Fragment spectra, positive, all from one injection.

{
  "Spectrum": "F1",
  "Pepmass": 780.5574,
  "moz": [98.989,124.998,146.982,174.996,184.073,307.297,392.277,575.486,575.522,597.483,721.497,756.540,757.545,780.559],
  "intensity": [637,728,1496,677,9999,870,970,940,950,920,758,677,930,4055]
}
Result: Probably PC 36:5, C44H78NO8P, as [M+H]+. (p = 0.84). Retention time: 2786 s.

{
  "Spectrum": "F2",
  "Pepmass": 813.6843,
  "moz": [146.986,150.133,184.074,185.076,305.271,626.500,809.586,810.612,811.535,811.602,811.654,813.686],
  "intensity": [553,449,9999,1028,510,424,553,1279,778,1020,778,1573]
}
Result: Probably SM 42:2;O2, C47H93N2O6P, as [M+H]+. (p = 0.81). Retention time: 2790 s.

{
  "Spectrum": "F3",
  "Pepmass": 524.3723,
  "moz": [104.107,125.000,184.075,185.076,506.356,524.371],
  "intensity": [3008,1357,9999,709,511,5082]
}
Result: Tentative composition C26H55NO7P+. Likely class: Glycerophospholipids. This scan alone may not settle the call. (p = 0.85). Retention time: 2796 s.

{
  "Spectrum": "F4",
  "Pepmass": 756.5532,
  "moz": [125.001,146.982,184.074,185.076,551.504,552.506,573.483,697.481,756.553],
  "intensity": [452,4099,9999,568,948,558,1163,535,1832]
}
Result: Probably PC 34:3, C42H78NO8P, as [M+H]+. This scan alone may not settle the call. (p = 0.81). Retention time: 2802 s.

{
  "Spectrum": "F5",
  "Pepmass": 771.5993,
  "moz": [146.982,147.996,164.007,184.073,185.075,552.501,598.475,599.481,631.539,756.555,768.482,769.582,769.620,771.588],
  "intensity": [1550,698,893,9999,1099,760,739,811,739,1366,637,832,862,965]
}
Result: A weak lead: SM 38:3;O3, C43H83N2O7P, [M+H]+. (p = 0.58). Retention time: 2844 s.

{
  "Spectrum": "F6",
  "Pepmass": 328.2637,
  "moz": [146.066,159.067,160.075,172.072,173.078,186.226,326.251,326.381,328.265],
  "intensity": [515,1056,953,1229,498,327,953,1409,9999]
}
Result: Ion formula C22H34NO+; adduct and structure open. Retention time: 2845 s.

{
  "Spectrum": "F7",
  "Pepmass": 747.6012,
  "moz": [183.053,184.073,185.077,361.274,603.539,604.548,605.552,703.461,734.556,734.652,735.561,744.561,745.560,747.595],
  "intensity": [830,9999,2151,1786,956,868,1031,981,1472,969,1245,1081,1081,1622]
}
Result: A weak lead: SM 36:1;O3, C41H83N2O7P, [M+H]+. (p = 0.51). Retention time: 2845 s.

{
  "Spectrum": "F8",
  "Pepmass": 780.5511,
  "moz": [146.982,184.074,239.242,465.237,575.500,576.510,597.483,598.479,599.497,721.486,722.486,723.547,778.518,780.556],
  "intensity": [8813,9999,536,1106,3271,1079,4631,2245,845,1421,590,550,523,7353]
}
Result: Tentative composition C42H80NNaO8P+. Likely class: Glycerophospholipids. (p = 0.62). Retention time: 2849 s.

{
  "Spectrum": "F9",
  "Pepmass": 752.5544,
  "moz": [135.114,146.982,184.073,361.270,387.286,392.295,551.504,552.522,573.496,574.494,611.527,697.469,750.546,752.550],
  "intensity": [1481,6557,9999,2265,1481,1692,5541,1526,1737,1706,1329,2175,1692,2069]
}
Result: Tentative composition C43H79NO7P+. (p = 0.58). Retention time: 2863 s.

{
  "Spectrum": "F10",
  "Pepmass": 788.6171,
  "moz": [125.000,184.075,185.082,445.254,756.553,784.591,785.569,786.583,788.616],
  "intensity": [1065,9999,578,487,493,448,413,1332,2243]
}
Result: Ion C44H87NO8P+, likely [M+H]+ of C44H86NO8P; structure open. (p = 0.94). Retention time: 2865 s.

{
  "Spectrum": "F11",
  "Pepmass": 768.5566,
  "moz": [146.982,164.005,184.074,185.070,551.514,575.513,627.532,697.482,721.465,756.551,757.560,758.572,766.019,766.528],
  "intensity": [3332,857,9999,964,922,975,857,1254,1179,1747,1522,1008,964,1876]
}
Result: Tentative composition C43H79NO8P+. Likely class: Glycerophospholipids. (p = 0.83). Retention time: 2867 s.

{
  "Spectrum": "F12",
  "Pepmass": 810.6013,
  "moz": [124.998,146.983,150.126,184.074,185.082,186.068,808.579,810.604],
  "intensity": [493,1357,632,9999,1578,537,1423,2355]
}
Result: Tentative composition C44H86NNaO8P+. Likely class: Glycerophospholipids. Another ion of the same compound would help confirm this. (p = 0.90). Retention time: 2868 s.

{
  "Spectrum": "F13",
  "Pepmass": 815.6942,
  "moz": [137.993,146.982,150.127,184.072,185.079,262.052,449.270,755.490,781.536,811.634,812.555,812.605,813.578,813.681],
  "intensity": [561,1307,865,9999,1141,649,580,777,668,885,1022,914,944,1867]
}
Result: Ion C47H96N2O6P+, likely [M+H]+ of C47H95N2O6P; structure open. This scan alone may not settle the call. (p = 0.73). Retention time: 2878 s.

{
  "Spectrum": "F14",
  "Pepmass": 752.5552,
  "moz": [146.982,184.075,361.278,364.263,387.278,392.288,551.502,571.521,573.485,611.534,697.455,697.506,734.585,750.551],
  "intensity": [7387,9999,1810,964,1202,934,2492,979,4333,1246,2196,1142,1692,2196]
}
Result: Neutral losses: C2H8NO4P to 611.534. Tentative composition C43H79NO7P+. (p = 0.58). Retention time: 2886 s.

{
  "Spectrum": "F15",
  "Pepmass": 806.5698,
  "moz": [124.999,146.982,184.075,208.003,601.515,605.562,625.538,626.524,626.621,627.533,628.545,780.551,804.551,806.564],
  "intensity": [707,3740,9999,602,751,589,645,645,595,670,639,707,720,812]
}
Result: Ion C46H81NO8P+, likely [M+H]+ of C46H80NO8P; structure open. (p = 0.82). Retention time: 2903 s.

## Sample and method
Organism or sample type: Homo sapiens
Acquired on: maXis
Study design: Metabolomics of human cystic fibrosis lung tissue samples analysed by mass spectrometry.
Material: lung tissue
Method: maXis instrument
Clinical group: cystic fibrosis
Data set: CysticFibrosis LungTissue
MassIVE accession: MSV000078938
